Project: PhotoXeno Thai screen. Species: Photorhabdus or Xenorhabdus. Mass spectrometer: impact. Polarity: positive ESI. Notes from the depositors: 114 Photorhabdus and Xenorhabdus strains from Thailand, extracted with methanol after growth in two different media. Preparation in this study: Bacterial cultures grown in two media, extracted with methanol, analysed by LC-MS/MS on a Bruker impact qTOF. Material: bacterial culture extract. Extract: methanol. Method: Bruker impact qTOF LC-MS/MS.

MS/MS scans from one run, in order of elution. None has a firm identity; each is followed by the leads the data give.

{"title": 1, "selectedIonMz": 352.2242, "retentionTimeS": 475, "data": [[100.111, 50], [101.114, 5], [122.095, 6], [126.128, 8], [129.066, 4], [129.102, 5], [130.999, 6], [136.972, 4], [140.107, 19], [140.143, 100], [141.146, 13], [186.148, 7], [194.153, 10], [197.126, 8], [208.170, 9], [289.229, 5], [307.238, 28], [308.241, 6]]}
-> By mass alone: 140.143 C9H18N+, 140.107 C8H14NO+, 126.128 C8H16N+, 100.111 C6H14N+. No formula scored well. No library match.

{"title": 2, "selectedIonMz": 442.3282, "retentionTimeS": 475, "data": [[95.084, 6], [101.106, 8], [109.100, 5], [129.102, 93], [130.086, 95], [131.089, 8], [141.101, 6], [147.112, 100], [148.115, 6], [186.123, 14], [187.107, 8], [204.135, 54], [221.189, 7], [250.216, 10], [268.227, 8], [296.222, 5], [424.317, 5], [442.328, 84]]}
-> Ion C23H44N3O5+, likely [M+H]+ of C23H43N3O5; structure open. (p = 0.72).
Peak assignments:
  95.084 = C7H11+
  101.106 = C5H13N2+
  109.100 = C8H13+
  130.086 = C6H12NO2+
  141.101 = C7H13N2O+
  147.112 = C6H15N2O2+
  186.123 = C8H16N3O2+
  187.107 = C8H15N2O3+
  221.189 = C15H25O+
  250.216 = C16H28NO+
  268.227 = C16H30NO2+
  424.317 = C23H42N3O4+ (loss of H2O)
  442.328 = C23H44N3O5+ precursor

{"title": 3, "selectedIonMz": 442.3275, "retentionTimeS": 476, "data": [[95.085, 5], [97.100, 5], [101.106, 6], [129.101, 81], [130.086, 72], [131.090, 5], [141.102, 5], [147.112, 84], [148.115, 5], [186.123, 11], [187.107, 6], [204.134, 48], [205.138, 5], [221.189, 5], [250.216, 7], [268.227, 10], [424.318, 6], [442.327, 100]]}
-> Ion C23H44N3O5+, likely [M+H]+ of C23H43N3O5; structure open. (p = 0.72).
Peak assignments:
  95.085 = C7H11+
  97.100 = C7H13+
  101.106 = C5H13N2+
  130.086 = C6H12NO2+
  141.102 = C7H13N2O+
  147.112 = C6H15N2O2+
  186.123 = C8H16N3O2+
  187.107 = C8H15N2O3+
  221.189 = C15H25O+
  250.216 = C16H28NO+
  268.227 = C16H30NO2+
  442.327 = C23H44N3O5+ precursor

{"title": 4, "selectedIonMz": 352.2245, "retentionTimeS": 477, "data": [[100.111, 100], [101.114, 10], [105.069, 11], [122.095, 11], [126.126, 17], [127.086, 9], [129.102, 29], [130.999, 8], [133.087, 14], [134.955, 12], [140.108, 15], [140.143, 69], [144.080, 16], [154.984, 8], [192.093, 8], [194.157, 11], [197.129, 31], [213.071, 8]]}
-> By mass alone: 144.080 C10H10N+, 140.143 C9H18N+, 127.086 C6H11N2O+, 105.069 C8H9+, 100.111 C6H14N+. Formula candidates: C16H35NO5P+ (score 0.20, explains 57%). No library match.

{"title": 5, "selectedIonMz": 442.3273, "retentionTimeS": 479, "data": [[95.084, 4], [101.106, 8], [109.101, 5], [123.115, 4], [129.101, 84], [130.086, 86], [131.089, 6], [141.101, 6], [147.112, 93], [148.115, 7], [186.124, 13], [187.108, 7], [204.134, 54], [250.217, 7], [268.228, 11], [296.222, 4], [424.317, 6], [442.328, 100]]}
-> Ion C23H44N3O5+, likely [M+H]+ of C23H43N3O5; structure open. (p = 0.72).
Peak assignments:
  95.084 = C7H11+
  101.106 = C5H13N2+
  109.101 = C8H13+
  123.115 = C9H15+
  130.086 = C6H12NO2+
  141.101 = C7H13N2O+
  147.112 = C6H15N2O2+
  424.317 = C23H42N3O4+ (loss of H2O)
  442.328 = C23H44N3O5+ precursor

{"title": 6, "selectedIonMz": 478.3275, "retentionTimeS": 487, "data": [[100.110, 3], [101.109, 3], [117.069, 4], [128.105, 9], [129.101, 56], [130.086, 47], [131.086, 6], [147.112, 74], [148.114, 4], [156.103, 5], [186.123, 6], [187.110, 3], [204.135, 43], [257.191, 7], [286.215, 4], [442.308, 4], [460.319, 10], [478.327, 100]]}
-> Tentative composition C26H44N3O5+. Likely class: Carboxylic acids and derivatives. (p = 0.62).
Peak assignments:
  117.069 = C9H9+
  128.105 = C7H14NO+
  130.086 = C6H12NO2+
  147.112 = C6H15N2O2+
  186.123 = C8H16N3O2+
  286.215 = C19H28NO+
  478.327 = C26H44N3O5+ precursor

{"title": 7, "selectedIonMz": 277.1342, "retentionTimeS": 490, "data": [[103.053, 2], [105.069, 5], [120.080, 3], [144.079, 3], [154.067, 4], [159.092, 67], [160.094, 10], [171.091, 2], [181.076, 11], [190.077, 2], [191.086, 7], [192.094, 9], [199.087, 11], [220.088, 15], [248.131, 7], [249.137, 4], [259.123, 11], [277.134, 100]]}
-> Tentative composition C18H17N2O+. (p = 0.76).
Peak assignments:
  105.069 = C8H9+
  120.080 = C8H10N+
  159.092 = C10H11N2+
  220.088 = C16H12O+•
  249.137 = C17H17N2+ (loss of CO)
  259.123 = C18H15N2+ (loss of H2O)
  277.134 = C18H17N2O+ precursor

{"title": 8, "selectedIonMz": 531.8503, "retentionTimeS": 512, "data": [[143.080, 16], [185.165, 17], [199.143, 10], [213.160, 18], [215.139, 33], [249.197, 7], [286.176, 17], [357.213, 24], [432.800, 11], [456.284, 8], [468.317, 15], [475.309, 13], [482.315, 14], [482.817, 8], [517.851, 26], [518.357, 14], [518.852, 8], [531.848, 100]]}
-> By mass alone: 143.080 C6H11N2O2+. No formula scored well. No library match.

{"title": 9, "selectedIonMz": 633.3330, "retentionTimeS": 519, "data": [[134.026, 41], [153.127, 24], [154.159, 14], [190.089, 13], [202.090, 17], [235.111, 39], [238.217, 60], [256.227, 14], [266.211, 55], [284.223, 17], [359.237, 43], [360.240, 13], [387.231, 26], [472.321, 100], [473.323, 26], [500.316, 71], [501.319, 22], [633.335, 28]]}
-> By mass alone: 154.159 C10H20N+, 153.127 C10H17O+. No formula scored well. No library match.

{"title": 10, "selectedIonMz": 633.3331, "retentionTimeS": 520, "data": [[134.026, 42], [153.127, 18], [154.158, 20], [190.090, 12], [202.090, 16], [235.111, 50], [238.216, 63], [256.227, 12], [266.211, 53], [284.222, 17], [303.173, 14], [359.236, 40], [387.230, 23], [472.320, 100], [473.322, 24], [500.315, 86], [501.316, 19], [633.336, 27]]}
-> By mass alone: 154.158 C10H20N+, 153.127 C10H17O+. No formula scored well. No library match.

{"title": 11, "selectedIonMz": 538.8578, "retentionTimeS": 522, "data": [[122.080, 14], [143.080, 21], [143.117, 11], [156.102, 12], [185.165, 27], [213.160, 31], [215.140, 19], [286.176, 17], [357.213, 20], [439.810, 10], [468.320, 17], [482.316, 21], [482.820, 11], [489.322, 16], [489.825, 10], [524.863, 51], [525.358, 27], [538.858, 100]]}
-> By mass alone: 156.102 C8H14NO2+, 122.080 C4H12NO3+. No formula scored well. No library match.

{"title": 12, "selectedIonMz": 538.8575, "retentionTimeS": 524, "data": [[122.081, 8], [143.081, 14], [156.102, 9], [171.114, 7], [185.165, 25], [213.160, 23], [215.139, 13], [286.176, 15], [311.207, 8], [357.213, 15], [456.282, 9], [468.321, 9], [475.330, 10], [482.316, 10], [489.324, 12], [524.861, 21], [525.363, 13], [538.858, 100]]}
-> By mass alone: 156.102 C8H14NO2+, 122.081 C4H12NO3+. No formula scored well. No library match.

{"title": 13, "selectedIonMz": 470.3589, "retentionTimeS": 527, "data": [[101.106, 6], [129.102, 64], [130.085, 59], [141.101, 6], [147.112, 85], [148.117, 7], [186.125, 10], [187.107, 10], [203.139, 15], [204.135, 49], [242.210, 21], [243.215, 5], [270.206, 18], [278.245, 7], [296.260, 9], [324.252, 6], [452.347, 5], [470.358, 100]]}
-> Ion C25H48N3O5+, likely [M+H]+ of C25H47N3O5; structure open. (p = 0.75).
Peak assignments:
  101.106 = C5H13N2+
  130.085 = C6H12NO2+
  141.101 = C7H13N2O+
  147.112 = C6H15N2O2+
  187.107 = C8H15N2O3+
  203.139 = C9H19N2O3+
  242.210 = C14H28NO2+
  270.206 = C15H28NO3+
  278.245 = C18H32NO+
  324.252 = C19H34NO3+
  452.347 = C25H46N3O4+ (loss of H2O)
  470.358 = C25H48N3O5+ precursor

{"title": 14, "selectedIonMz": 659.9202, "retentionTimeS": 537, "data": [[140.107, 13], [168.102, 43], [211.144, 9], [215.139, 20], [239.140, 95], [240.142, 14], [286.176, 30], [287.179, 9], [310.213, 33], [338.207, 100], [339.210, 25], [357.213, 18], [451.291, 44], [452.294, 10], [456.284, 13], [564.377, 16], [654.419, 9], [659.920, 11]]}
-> By mass alone: 168.102 C9H14NO2+, 140.107 C8H14NO+. No formula scored well. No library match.

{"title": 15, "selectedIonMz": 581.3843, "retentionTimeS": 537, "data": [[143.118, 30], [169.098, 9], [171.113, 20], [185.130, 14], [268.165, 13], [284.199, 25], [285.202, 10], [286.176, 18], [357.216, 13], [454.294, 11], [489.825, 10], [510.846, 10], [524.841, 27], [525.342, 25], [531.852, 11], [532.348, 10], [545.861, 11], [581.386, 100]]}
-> By mass alone: 143.118 C7H15N2O+. No formula scored well. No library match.

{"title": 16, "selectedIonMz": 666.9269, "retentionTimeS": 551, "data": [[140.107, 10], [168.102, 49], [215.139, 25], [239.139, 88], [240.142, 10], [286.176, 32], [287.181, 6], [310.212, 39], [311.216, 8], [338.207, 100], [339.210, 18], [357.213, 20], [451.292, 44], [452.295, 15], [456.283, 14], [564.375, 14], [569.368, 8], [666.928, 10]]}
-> By mass alone: 140.107 C8H14NO+. No formula scored well. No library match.

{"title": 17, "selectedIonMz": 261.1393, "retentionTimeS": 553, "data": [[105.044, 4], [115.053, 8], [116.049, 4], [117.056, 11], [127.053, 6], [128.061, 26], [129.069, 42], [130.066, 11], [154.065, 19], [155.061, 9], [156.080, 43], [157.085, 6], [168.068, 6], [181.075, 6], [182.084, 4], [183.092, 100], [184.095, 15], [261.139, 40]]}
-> Tentatively 2,5-dibenzylpyrazine, c1ccc(Cc2cnc(Cc3ccccc3)cn2)cc1 or a related isomer (C18H16N2, [M+H]+). (p = 0.58).
Structure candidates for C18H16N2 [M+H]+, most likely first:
  2,5-dibenzylpyrazine, c1ccc(Cc2cnc(Cc3ccccc3)cn2)cc1, p=0.37
  4,6-dibenzylpyrimidine, c1ccc(Cc2cc(Cc3ccccc3)ncn2)cc1, p=0.04
  not listed, p=0.59
Peak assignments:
  105.044 = C6H5N2+
  115.053 = C9H7+
  117.056 = C8H7N+•
  127.053 = C10H7+
  128.061 = C10H8+•
  129.069 = C10H9+
  154.065 = C11H8N+
  156.080 = C11H10N+
  181.075 = C12H9N2+ (loss of C6H8)
  183.092 = C12H11N2+ (loss of C6H6)
  261.139 = C18H17N2+ precursor

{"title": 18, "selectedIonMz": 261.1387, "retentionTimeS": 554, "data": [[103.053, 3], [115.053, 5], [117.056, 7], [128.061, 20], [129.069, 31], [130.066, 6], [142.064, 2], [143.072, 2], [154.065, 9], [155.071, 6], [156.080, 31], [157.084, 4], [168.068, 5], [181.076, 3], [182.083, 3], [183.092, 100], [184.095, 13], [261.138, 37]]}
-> Tentatively 2,5-dibenzylpyrazine, c1ccc(Cc2cnc(Cc3ccccc3)cn2)cc1 or a related isomer (C18H16N2, [M+H]+). (p = 0.58).
Structure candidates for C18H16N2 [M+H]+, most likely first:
  2,5-dibenzylpyrazine, c1ccc(Cc2cnc(Cc3ccccc3)cn2)cc1, p=0.37
  4,6-dibenzylpyrimidine, c1ccc(Cc2cc(Cc3ccccc3)ncn2)cc1, p=0.04
  not listed, p=0.59
Peak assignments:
  115.053 = C9H7+
  128.061 = C10H8+•
  129.069 = C10H9+
  154.065 = C11H8N+
  156.080 = C11H10N+
  183.092 = C12H11N2+ (loss of C6H6)
  261.138 = C18H17N2+ precursor

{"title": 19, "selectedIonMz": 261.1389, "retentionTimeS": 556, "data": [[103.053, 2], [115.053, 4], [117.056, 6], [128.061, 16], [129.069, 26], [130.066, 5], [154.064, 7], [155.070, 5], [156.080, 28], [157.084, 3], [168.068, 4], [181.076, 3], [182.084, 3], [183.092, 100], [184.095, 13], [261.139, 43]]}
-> Tentatively 2,5-dibenzylpyrazine, c1ccc(Cc2cnc(Cc3ccccc3)cn2)cc1 or a related isomer (C18H16N2, [M+H]+). (p = 0.58).
Structure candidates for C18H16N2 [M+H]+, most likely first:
  2,5-dibenzylpyrazine, c1ccc(Cc2cnc(Cc3ccccc3)cn2)cc1, p=0.37
  4,6-dibenzylpyrimidine, c1ccc(Cc2cc(Cc3ccccc3)ncn2)cc1, p=0.04
  not listed, p=0.59
Peak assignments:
  115.053 = C9H7+
  128.061 = C10H8+•
  129.069 = C10H9+
  154.064 = C11H8N+
  156.080 = C11H10N+
  183.092 = C12H11N2+ (loss of C6H6)
  261.139 = C18H17N2+ precursor

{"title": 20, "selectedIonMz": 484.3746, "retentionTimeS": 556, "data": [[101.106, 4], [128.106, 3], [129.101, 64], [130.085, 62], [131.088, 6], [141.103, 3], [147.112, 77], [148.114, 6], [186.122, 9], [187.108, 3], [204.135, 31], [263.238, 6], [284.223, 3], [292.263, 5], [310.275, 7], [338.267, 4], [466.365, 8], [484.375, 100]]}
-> Ion C26H50N3O5+, likely [M+H]+ of C26H49N3O5; structure open. (p = 0.80).
Peak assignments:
  101.106 = C5H13N2+
  128.106 = C7H14NO+
  130.085 = C6H12NO2+
  147.112 = C6H15N2O2+
  186.122 = C8H16N3O2+
  292.263 = C19H34NO+
  338.267 = C20H36NO3+
  484.375 = C26H50N3O5+ precursor

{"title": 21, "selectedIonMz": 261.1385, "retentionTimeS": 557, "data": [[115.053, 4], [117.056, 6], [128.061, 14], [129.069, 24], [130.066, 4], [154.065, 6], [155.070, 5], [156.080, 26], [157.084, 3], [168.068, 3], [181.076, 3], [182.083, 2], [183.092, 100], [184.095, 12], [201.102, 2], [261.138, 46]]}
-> Tentatively 2,5-dibenzylpyrazine, c1ccc(Cc2cnc(Cc3ccccc3)cn2)cc1 or a related isomer (C18H16N2, [M+H]+). (p = 0.58).
Structure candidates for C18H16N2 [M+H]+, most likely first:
  2,5-dibenzylpyrazine, c1ccc(Cc2cnc(Cc3ccccc3)cn2)cc1, p=0.37
  4,6-dibenzylpyrimidine, c1ccc(Cc2cc(Cc3ccccc3)ncn2)cc1, p=0.04
  not listed, p=0.59
Peak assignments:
  128.061 = C10H8+•
  129.069 = C10H9+
  154.065 = C11H8N+
  156.080 = C11H10N+
  183.092 = C12H11N2+ (loss of C6H6)
  261.138 = C18H17N2+ precursor

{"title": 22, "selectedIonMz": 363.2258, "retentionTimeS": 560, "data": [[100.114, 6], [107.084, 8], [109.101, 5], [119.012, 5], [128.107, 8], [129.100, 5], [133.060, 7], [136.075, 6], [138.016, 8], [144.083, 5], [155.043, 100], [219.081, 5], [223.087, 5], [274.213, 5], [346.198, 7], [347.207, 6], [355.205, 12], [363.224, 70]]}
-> Ion C18H32N2NaO4+, likely [M+Na]+ of C18H32N2O4; structure open. Likely class: Carboxylic acids and derivatives. (p = 0.74).
Peak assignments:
  107.084 = C8H11+
  109.101 = C8H13+
  128.107 = C7H14NO+
  133.060 = C4H9N2O3+
  136.075 = C8H10NO+
  138.016 = C4H5NNaO3+
  155.043 = C6H7N2O3+
  346.198 = C18H29NNaO4+ (loss of NH3)
  363.224 = C18H32N2NaO4+ precursor

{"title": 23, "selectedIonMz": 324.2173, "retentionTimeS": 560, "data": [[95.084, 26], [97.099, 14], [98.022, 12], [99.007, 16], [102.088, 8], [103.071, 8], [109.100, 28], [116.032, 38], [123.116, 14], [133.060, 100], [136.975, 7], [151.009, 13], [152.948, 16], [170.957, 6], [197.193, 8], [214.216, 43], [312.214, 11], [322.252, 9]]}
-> Tentative composition C18H30NO4+. Much of the strong signal is not assigned to this ion.

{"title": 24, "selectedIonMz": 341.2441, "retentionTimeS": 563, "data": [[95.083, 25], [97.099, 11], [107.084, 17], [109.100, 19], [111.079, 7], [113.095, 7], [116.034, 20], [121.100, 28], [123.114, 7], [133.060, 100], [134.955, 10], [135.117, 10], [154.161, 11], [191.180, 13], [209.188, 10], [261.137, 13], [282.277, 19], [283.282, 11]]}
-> Tentative composition C18H33N2O4+. This ion alone may not settle the call. (p = 0.66).
Peak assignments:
  107.084 = C8H11+
  109.100 = C8H13+
  111.079 = C7H11O+
  113.095 = C7H13O+
  116.034 = C4H6NO3+
  121.100 = C9H13+
  133.060 = C4H9N2O3+
  209.188 = C14H25O+

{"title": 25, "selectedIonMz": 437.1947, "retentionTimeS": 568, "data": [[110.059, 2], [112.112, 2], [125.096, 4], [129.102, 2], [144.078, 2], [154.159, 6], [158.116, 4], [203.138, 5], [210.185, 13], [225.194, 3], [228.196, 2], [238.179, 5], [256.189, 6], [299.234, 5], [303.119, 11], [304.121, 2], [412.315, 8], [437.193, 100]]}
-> By mass alone: 112.112 C7H14N+. No formula scored well. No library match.
